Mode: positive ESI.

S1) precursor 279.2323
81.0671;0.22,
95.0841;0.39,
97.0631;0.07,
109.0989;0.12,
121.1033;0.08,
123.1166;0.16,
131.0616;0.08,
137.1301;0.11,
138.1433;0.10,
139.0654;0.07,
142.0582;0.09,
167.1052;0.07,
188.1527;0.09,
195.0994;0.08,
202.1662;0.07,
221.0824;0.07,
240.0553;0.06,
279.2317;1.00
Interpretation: The ion is C18H31O2+. RT = 344 s

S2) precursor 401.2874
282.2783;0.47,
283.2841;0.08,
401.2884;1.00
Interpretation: The ion is C20H42NaO6+. Another ion of the same compound would help confirm this. RT = 344 s

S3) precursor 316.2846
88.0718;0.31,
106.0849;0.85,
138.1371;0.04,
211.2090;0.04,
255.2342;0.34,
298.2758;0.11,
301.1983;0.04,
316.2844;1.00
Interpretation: The ion is C18H38NO3+. This scan alone may not settle the call. RT = 345 s

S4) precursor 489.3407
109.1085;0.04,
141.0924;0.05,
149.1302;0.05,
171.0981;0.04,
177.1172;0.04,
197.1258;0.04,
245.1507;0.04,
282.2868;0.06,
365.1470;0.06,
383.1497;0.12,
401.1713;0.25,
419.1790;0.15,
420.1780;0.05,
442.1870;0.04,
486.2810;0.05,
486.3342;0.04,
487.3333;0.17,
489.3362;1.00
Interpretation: No formula scored well. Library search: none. RT = 345 s

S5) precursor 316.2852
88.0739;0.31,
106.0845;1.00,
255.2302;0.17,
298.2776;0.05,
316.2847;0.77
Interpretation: The ion is C18H38NO3+. This scan alone may not settle the call. Some main peaks are unassigned, so the spectrum may be mixed. RT = 346 s

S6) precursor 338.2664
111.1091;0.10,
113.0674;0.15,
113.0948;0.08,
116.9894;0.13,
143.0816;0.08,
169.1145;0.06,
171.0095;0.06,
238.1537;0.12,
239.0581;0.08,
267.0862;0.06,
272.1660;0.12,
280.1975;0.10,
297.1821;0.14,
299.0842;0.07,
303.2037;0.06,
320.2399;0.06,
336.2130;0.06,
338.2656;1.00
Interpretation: The ion is C18H37NNaO3+. Another ion of the same compound would help confirm this. RT = 346 s

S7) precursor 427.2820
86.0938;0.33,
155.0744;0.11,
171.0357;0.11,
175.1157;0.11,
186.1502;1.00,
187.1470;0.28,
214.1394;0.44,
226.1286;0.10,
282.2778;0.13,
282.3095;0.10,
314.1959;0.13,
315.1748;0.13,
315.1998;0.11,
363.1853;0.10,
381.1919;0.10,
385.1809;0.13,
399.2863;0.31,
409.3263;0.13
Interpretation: Tentative composition C22H39N2O6+. This scan alone may not settle the call. RT = 346 s

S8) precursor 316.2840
88.0746;0.44,
106.0853;0.91 = C4H12NO2+,
107.0898;0.04,
255.2333;0.15,
256.2295;0.04,
298.2742;0.08 = C18H36NO2+ (H2O lost),
316.2861;1.00 = C18H38NO3+ precursor
Interpretation: Ion C18H38NO3+, likely [M+H]+ of C18H37NO3; structure open. This scan alone may not settle the call. Confidence 0.85. RT = 347 s.
Structure candidates for C18H37NO3 [M+H]+, most likely first: N,N-bis(2-hydroxyethyl)tetradecanamide, CCCCCCCCCCCCCC(=O)N(CCO)CCO, p=38%; something else, p=62%

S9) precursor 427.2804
86.0945;0.34,
124.0810;0.05,
139.1092;0.09,
169.0988;0.06,
181.1176;0.05 = C6H17N2O4+,
186.1494;1.00 = C10H20NO2+,
187.1496;0.09,
214.1455;0.24 = C14H18N2+•,
215.1459;0.08,
282.2805;0.12,
304.1405;0.05,
314.1944;0.33,
399.2835;0.40 = C21H39N2O5+ (CO lost),
400.2973;0.05,
424.2590;0.05,
425.2679;0.06,
425.3311;0.11,
427.2811;0.09 = C22H39N2O6+ precursor
Interpretation: Ion C22H39N2O6+, likely [M+H]+ of C22H38N2O6; structure open. Confidence 0.84. RT = 347 s.
Structure candidates for C22H38N2O6 [M+H]+, most likely first: CC(C)C1OC(=O)C(C(C)C)N(C)C(=O)C(C(C)C)OC(=O)C(C(C)C)N(C)C1=O, p=21%; Angolide, CCC(C)C1N=C(O)C(C(C)C)OC(=O)C(C(C)CC)N=C(O)C(C(C)C)OC1=O, p=14%; CC(C)CC1NC(=O)C(C(C)C)OC(=O)C(C(C)C)OC(=O)C(CC(C)C)NC1=O (in silico), p=3%; something else, p=62%

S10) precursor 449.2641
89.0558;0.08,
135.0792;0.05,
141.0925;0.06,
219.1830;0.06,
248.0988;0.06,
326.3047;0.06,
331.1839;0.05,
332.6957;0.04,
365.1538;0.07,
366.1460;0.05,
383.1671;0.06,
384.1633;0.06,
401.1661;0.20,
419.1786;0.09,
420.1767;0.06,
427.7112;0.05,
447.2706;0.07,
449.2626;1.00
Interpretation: Tentative composition C22H38N2NaO6+. Another ion of the same compound would help confirm this. RT = 349 s

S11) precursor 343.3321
282.2793;1.00 = C18H36NO+ (C2H7NO lost),
283.2849;0.19,
326.3049;0.14 = C20H40NO2+ (NH3 lost),
343.3331;0.74 = C20H43N2O2+ precursor
Interpretation: The ion is C20H43N2O2+. This scan alone may not settle the call. Confidence 0.93. RT = 349 s

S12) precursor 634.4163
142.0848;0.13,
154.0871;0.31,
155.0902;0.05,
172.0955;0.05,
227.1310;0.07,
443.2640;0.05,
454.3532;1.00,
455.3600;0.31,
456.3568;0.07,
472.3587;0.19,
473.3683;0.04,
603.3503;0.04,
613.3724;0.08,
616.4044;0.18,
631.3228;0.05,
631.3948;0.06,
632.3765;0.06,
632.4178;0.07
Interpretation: Neutral losses: H2O to 616.4044, C6H12O6 to 454.3532. No formula scored well. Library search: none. RT = 351 s

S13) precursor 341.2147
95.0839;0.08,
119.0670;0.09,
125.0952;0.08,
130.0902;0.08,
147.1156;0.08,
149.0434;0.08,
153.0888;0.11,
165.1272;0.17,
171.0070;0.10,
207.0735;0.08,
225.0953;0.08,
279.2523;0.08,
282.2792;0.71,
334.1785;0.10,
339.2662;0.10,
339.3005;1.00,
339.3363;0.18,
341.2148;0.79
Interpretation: Fragments with one fitting formula: 165.1272 C11H17O+. No formula scored well. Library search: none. RT = 353 s

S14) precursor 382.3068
95.0826;0.04,
127.0492;0.32 = C5H7N2O2+,
144.0762;1.00 = C5H10N3O2+,
145.0783;0.05,
341.2175;0.08,
359.2239;0.11,
382.3059;0.46 = C21H40N3O3+ precursor
Interpretation: Tentative composition C21H40N3O3+. This scan alone may not settle the call. Confidence 0.79. RT = 358 s

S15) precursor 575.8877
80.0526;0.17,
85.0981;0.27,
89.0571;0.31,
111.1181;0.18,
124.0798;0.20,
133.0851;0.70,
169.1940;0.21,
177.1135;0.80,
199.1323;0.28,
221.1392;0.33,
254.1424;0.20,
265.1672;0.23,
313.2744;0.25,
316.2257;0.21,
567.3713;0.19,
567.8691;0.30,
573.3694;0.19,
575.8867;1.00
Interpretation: No formula scored well. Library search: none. RT = 359 s

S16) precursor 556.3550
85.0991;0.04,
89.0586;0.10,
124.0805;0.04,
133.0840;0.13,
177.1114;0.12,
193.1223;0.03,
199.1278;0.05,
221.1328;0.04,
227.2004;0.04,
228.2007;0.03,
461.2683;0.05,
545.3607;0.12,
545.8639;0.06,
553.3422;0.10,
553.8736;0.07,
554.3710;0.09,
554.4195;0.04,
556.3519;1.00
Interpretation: No formula scored well. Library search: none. RT = 361 s

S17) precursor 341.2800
114.0541;0.31 = C5H8NO2+,
131.0805;1.00 = C5H11N2O2+,
132.0840;0.06,
341.2801;0.61 = C19H37N2O3+ precursor
Interpretation: Ion C19H37N2O3+, likely [M+H]+ of C19H36N2O3; structure open. This scan alone may not settle the call. Confidence 0.75. RT = 362 s

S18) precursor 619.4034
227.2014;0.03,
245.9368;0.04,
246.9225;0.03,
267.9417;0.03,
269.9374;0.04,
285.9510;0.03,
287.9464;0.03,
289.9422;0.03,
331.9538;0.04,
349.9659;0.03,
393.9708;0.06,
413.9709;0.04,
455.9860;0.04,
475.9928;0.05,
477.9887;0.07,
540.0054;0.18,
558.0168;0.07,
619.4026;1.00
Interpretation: Tentative composition C30H60NaO11+. This scan alone may not settle the call. RT = 366 s

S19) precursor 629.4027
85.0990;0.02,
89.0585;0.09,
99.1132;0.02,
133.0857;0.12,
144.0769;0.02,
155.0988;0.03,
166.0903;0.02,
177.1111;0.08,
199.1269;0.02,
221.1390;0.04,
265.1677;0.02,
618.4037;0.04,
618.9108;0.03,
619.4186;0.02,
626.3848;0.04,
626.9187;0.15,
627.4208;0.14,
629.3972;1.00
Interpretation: Fragments with one fitting formula: 144.0769 C5H10N3O2+, 133.0857 C6H13O3+. No formula scored well. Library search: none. RT = 372 s

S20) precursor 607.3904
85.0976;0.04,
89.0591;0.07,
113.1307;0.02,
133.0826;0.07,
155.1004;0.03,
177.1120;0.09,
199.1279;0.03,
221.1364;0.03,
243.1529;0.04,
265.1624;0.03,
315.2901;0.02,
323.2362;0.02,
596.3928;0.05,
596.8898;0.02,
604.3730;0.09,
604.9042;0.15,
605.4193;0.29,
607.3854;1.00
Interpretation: Fragments with one fitting formula: 89.0591 C4H9O2+. No formula scored well. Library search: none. RT = 372 s

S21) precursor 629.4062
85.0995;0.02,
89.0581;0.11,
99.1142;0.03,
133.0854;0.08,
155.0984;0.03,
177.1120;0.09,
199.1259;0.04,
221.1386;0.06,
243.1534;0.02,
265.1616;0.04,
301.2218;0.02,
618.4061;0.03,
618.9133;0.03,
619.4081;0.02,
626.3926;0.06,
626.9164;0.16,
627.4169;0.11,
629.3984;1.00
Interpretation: No formula scored well. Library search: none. RT = 372 s

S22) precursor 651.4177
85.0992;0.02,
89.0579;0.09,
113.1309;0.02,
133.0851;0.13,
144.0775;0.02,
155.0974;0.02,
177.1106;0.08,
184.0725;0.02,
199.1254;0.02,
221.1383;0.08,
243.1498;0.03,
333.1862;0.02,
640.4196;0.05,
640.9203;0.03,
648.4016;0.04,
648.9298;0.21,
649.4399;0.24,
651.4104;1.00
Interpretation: No formula scored well. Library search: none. RT = 372 s

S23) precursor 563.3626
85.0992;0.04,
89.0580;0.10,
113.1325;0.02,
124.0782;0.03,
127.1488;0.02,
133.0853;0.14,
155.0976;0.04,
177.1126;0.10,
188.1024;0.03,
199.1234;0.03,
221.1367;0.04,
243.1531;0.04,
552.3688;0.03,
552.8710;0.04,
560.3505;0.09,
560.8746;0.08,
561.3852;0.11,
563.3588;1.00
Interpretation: Fragments with one fitting formula: 127.1488 C9H19+, 113.1325 C8H17+. No formula scored well. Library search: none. RT = 374 s

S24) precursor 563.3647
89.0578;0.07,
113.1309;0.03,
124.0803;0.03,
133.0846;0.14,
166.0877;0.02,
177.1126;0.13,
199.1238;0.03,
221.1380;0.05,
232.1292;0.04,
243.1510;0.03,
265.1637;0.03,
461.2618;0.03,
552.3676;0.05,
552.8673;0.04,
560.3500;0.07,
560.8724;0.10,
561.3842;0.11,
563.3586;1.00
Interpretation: No formula scored well. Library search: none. RT = 375 s

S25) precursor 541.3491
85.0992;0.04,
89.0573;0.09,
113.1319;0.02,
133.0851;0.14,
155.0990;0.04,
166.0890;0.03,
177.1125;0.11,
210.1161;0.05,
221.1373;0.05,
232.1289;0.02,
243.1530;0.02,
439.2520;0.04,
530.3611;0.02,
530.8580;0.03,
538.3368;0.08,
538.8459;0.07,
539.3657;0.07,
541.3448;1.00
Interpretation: Fragments with one fitting formula: 113.1319 C8H17+. No formula scored well. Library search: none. RT = 375 s
